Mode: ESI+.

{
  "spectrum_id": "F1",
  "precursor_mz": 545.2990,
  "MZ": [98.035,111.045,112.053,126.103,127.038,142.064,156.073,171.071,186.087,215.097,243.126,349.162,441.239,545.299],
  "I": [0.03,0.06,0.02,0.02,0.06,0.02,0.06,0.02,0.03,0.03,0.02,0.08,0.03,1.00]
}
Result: Fragments with one fitting formula: 126.103 C6H12N3+, 111.045 C6H7O2+, 98.035 C3H4N3O+. Observed at 6.2 min.

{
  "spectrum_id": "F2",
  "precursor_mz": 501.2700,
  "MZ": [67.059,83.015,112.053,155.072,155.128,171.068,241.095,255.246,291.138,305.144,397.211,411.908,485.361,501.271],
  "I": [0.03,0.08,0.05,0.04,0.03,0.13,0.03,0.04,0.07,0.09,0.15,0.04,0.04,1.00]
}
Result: Fragments with one fitting formula: 171.068 C9H7N4+, 155.072 C8H11O3+. Observed at 6.2 min.

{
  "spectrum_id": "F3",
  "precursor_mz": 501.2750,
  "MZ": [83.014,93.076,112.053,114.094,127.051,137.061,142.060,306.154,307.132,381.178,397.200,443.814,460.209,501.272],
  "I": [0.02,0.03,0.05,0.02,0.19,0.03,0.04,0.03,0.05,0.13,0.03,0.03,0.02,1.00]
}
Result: Fragments with one fitting formula: 137.061 C8H9O2+, 127.051 C5H7N2O2+. Observed at 6.2 min.

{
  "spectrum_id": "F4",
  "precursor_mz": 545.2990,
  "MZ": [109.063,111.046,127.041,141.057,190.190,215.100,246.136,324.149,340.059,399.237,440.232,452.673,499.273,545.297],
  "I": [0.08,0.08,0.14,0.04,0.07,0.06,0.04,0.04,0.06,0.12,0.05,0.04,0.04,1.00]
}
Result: Fragments with one fitting formula: 127.041 C6H7O3+. Observed at 6.3 min.

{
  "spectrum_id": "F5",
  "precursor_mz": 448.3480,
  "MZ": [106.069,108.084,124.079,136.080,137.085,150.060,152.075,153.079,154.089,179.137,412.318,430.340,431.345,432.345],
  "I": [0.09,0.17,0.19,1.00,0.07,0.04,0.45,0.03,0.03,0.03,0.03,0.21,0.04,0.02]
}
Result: Formula candidates: C24H50NO4S+ 0.31. Observed at 6.6 min.

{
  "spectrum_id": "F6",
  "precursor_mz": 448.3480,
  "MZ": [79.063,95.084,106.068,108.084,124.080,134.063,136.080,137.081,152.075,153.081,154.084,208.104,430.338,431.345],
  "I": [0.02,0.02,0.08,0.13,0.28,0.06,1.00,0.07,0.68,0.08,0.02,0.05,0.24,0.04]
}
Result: Formula candidates: C24H50NO4S+ 0.31. Mass differences fit H2O to 430.338. Observed at 6.6 min.

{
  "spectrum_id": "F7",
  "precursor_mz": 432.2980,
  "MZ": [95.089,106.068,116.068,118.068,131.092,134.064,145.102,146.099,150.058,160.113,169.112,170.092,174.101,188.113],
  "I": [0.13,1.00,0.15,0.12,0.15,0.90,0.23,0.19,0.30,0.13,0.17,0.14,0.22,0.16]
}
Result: Fragments with one fitting formula: 160.113 C11H14N+, 145.102 C11H13+. Observed at 6.7 min.

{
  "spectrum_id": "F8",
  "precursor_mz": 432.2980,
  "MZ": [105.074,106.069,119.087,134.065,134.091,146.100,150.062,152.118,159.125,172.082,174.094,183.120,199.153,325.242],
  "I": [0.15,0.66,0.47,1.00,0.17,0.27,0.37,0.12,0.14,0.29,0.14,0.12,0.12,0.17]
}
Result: Fragments with one fitting formula: 159.125 C6H15N4O+, 119.087 C9H11+. Observed at 6.7 min.

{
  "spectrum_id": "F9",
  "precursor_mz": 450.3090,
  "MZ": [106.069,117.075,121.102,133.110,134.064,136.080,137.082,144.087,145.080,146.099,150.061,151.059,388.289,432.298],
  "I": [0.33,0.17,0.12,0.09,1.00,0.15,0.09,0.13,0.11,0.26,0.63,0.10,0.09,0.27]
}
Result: Mass differences fit H2O to 432.298. Fragments with one fitting formula: 121.102 C9H13+. Observed at 6.7 min.

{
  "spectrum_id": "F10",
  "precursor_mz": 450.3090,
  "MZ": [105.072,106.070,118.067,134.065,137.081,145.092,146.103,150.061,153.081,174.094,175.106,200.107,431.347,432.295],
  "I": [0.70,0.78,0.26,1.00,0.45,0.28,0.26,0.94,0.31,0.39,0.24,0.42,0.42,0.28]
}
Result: Unknown. Observed at 6.7 min.

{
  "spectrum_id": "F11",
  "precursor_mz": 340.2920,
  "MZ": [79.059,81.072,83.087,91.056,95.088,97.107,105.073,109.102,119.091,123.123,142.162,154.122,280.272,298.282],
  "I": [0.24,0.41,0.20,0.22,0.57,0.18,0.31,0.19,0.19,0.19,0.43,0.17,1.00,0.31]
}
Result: Mass differences fit C2H2O to 298.282. Fragments with one fitting formula: 109.102 C8H13+. Observed at 7.8 min.

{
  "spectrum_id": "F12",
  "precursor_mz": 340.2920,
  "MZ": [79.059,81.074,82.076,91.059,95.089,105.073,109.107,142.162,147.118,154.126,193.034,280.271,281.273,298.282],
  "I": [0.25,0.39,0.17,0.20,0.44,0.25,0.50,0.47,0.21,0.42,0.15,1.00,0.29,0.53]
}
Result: Mass differences fit C2H2O to 298.282, C2H4O2 to 280.271. Observed at 7.9 min.

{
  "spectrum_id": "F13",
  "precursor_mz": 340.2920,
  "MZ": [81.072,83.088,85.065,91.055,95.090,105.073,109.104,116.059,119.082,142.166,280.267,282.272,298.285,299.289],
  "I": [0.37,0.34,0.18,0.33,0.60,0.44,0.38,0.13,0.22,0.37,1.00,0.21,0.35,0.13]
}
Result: Fragments with one fitting formula: 119.082 C4H11N2O2+, 91.055 C7H7+. Commonly read as 91.055 (benzyl or tropylium), though other structures fit. Observed at 7.9 min.

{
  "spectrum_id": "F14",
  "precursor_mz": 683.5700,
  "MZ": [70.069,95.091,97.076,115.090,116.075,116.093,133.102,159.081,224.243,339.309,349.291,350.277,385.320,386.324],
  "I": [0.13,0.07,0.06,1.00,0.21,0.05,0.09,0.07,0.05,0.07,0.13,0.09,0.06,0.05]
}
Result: Fragments with one fitting formula: 133.102 C10H13+, 97.076 C5H9N2+. Observed at 7.9 min.

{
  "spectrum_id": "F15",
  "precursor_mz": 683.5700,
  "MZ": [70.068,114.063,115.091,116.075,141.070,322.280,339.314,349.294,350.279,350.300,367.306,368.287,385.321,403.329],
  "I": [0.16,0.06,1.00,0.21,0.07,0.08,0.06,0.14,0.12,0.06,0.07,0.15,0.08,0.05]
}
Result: Fragments with one fitting formula: 141.070 C11H9+. Observed at 7.9 min.

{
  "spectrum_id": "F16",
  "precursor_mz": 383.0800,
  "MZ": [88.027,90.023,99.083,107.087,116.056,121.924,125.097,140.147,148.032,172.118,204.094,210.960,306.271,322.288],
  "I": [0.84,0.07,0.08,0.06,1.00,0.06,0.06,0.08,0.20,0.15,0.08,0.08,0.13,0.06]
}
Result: Fragments with one fitting formula: 125.097 C8H13O+, 107.087 C8H11+. Observed at 8.0 min.

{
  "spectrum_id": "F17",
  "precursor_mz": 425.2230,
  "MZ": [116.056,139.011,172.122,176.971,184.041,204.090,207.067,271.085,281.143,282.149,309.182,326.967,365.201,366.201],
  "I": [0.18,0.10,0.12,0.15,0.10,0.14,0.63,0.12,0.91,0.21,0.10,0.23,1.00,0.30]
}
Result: Mass differences fit C2H4O2 to 365.201. Observed at 8.1 min.

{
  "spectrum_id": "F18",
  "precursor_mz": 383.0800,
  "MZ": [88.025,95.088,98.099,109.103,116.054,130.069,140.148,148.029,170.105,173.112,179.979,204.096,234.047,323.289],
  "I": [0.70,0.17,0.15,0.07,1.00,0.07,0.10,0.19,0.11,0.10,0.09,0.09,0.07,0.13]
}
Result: Fragments with one fitting formula: 170.105 C6H12N5O+, 109.103 C8H13+. Observed at 8.1 min.

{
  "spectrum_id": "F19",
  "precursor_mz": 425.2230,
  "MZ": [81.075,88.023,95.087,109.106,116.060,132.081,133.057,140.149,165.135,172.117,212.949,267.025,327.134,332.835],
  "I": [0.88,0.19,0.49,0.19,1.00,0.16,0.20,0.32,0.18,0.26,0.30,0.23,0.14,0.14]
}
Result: Fragments with one fitting formula: 132.081 C9H10N+. Observed at 8.1 min.

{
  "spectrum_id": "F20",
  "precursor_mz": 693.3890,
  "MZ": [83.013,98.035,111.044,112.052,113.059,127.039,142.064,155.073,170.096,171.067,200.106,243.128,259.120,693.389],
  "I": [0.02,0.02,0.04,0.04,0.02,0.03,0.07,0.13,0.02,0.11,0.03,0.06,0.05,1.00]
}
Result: Fragments with one fitting formula: 98.035 C3H4N3O+, 83.013 C4H3O2+. Observed at 8.2 min.

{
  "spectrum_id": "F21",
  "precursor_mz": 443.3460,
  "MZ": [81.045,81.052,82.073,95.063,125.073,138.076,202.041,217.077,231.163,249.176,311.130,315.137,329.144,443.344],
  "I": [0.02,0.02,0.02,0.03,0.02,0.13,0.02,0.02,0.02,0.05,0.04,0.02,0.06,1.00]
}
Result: Fragments with one fitting formula: 81.045 C4H5N2+. Observed at 8.3 min.

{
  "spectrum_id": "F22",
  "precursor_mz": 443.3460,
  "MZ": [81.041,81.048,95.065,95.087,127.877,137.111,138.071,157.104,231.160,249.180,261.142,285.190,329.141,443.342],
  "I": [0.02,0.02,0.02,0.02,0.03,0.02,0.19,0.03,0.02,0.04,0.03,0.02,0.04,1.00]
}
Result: Fragments with one fitting formula: 95.087 C7H11+. Observed at 8.3 min.

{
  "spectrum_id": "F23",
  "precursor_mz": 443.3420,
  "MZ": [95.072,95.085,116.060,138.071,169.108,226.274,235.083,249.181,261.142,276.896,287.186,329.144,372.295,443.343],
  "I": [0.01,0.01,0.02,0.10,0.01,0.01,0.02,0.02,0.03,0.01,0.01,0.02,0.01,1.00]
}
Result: Unknown. Observed at 8.3 min.

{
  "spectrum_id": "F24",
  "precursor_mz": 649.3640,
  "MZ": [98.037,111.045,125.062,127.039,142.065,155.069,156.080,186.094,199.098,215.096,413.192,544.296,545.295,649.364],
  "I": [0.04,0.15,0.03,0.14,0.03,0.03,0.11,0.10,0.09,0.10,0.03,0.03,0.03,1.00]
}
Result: Fragments with one fitting formula: 142.065 C10H8N+, 111.045 C6H7O2+. Observed at 8.3 min.

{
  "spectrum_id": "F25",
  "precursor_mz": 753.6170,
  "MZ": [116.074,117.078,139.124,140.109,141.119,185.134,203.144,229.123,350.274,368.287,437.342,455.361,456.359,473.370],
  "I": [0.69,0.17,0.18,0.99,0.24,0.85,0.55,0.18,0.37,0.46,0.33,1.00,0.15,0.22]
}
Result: Fragments with one fitting formula: 139.124 C8H15N2+. Observed at 8.6 min.

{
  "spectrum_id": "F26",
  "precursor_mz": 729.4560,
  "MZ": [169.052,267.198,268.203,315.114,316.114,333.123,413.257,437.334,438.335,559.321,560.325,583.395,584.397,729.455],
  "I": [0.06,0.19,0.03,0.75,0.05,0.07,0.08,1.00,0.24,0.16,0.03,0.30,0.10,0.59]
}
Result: Mass differences fit C6H10O4 to 583.395. Fragments with one fitting formula: 169.052 C9H5N4+. Observed at 8.7 min.

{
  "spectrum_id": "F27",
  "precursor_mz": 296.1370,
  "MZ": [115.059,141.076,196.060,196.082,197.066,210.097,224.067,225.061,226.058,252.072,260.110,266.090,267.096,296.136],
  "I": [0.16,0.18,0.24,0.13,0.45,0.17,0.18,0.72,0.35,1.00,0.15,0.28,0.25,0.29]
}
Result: Unknown. Observed at 9.0 min.

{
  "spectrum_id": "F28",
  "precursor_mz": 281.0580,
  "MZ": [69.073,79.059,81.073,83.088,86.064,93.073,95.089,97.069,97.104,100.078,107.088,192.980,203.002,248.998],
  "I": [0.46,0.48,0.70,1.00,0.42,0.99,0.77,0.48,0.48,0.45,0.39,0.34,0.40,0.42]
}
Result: No annotation. Observed at 9.4 min.

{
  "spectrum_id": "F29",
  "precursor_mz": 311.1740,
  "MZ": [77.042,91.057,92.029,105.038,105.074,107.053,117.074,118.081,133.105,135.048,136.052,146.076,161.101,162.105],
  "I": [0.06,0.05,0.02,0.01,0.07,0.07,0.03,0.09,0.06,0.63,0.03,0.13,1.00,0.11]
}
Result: Tentative composition C14H23N4O4+. The call may need more than this one scan. Much of the strong signal is not assigned to this ion. Observed at 9.4 min.

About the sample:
Organism or sample type: Burkholderia glumae
MS platform: Xevo G2 Q-Tof
Preparation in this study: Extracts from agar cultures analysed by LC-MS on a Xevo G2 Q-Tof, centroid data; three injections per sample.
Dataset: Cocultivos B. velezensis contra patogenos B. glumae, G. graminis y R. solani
